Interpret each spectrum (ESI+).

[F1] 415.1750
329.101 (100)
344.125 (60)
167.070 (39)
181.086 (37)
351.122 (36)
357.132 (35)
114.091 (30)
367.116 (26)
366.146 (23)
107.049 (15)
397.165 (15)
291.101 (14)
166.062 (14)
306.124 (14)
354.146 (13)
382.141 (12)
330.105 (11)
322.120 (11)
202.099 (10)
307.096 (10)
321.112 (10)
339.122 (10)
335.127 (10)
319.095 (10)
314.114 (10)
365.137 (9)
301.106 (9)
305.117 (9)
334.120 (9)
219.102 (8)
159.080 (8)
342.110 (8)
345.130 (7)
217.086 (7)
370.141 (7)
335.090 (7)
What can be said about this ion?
By mass alone: 114.091 C6H12NO+, 107.049 C7H7O+. No confident formula. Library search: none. Retention 2.6 min.

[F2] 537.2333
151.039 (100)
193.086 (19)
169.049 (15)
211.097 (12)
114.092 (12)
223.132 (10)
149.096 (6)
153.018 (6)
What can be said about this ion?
By mass alone: 149.096 C10H13O+, 114.092 C6H12NO+. No confident formula. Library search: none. Retention 2.6 min.

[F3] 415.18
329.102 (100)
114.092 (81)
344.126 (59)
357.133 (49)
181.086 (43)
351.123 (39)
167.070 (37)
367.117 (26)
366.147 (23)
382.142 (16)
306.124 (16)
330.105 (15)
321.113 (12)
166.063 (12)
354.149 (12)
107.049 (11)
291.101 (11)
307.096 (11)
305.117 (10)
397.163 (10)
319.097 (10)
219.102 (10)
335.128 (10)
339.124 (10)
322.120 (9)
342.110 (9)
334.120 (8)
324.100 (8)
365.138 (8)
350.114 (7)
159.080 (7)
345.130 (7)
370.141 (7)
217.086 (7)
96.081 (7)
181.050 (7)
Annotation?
By mass alone: 114.092 C6H12NO+, 107.049 C7H7O+, 96.081 C6H10N+. No confident formula. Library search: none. Retention 2.7 min.

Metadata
Organism or sample type: Euphorbiaceae
Instrument: Q-Exactive Plus
Study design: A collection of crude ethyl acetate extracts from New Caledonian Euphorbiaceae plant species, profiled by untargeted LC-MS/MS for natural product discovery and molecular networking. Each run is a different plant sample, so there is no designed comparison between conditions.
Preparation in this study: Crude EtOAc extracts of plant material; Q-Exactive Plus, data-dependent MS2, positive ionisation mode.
Sample: extract: ethyl acetate; method: Q-Exactive Plus, ddMS2, positive mode; setting: New Caledonia; material: plant crude extract
Study: New Caledonian Euphorbiaceae part1
Accession: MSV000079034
